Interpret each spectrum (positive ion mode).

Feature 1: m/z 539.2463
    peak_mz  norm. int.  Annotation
   116.0708          10 C5H10NO2+
   215.1395          26 C10H19N2O3+
   293.1500         100 C15H21N2O4+
   294.1535          11
   323.1605          14
   341.1712          27 C16H25N2O6+
   359.1816          20 C16H27N2O7+
   503.2244          35 C22H35N2O11+
   504.2271           7
   521.2347           9 C22H37N2O12+
Annotation: Likely formula C22H38N2O13 ([M+H]+, ion C22H39N2O13+). (p = 0.88). Elutes at 0.6 min.

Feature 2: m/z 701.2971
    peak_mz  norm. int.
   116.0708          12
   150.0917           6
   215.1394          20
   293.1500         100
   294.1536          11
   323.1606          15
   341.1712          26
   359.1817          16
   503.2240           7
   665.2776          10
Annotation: By mass alone: 150.0917 C9H12NO+, 116.0708 C5H10NO2+. No formula scored well. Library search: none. Elutes at 0.6 min.

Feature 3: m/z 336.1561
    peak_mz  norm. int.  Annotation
   120.0809          15
   144.0657           9 C6H10NO3+
   152.0708          14 C8H10NO2+
   189.0872         100 C7H13N2O4+
   198.0763           8 C9H12NO4+
   200.0919          14 C9H14NO4+
   226.0713          10 C10H12NO5+
   233.1289          10 C13H17N2O2+
   300.1082          13
   318.1191           9
Annotation: Likely formula C16H21N3O5 ([M+H]+, ion C16H22N3O5+). (p = 0.90). Elutes at 0.7 min.
Structure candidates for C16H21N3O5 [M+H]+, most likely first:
NC(Cc1ccccc1)C(=O)N1CC(O)CC1C(=O)NCC(=O)O (in silico) 11%
none of these 89%

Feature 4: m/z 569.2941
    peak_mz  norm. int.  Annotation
   116.0707           4 C5H10NO2+
   171.0768           5 C7H11N2O3+
   173.0922           6 C7H13N2O3+
   189.0871          11 C7H13N2O4+
   284.1245           6 C12H18N3O5+
   286.1402          21 C12H20N3O5+
   399.1880         100 C17H27N4O7+
   400.1910          15
   456.2093          14 C19H30N5O8+
   569.2953           6 C25H41N6O9+ (precursor)
Annotation: Likely formula C25H40N6O9 ([M+H]+, ion C25H41N6O9+). This scan alone may not settle the call. (p = 0.86). Elutes at 1.4 min.

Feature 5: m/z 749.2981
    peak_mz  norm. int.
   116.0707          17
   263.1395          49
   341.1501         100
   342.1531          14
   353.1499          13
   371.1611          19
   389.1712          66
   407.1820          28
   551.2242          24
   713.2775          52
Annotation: Precursor loses 2 H2O to 713.2775. By mass alone: 116.0707 C5H10NO2+. No formula scored well. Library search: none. Elutes at 2.0 min.

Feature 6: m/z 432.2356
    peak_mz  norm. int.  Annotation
   120.0809          22
   132.1019          17 C6H14NO2+
   183.0768          32 C8H11N2O3+
   184.0607          48 C8H10NO4+
   201.1234          19 C9H17N2O3+
   202.0713          36 C8H12NO5+
   231.1706          84 C11H23N2O3+
   255.1342          29 C12H19N2O4+
   263.1390          18
   283.1292         100 C13H19N2O5+
Annotation: Likely formula C19H33N3O8 ([M+H]+, ion C19H34N3O8+). (p = 0.86). Elutes at 3.1 min.

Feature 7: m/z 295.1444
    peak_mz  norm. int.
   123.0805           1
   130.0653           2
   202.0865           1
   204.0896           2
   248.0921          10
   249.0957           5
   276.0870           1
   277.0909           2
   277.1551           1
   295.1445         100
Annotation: By mass alone: 130.0653 C9H8N+, 123.0805 C8H11O+. No formula scored well. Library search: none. Elutes at 3.2 min.

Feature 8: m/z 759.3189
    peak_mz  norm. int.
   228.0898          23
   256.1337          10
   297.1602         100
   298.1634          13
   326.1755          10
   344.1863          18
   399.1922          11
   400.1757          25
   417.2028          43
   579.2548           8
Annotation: Tentative formulas, best first: C34H51N2O17+ (100% of fragment height). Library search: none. Elutes at 3.6 min.

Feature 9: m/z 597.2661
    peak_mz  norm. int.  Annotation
   228.0896          33 C13H12N2O2+•
   256.1335          11 C16H18NO2+
   270.1490           9 C17H20NO2+
   297.1601         100 C18H21N2O2+
   298.1635          13
   344.1860          12 C20H26NO4+
   381.1813           7
   399.1920          11 C22H27N2O5+
   400.1755          21 C22H26NO6+
   417.2024          22 C22H29N2O6+
Annotation: Tentative composition C28H41N2O12+. (p = 0.57). Elutes at 3.7 min.

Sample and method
Organism or sample type: Actinobacteria bacterium OK074
Mass spectrometer: Q Exactive
Material: culture supernatant
Strain: Actinobacteria bacterium OK074
Medium: R2A
Extract: methanol-water (1:1)
Method: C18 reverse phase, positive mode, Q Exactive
Title: Populus trees 153 microbial isolates
Keywords: Populus tree, Plant-microbiome
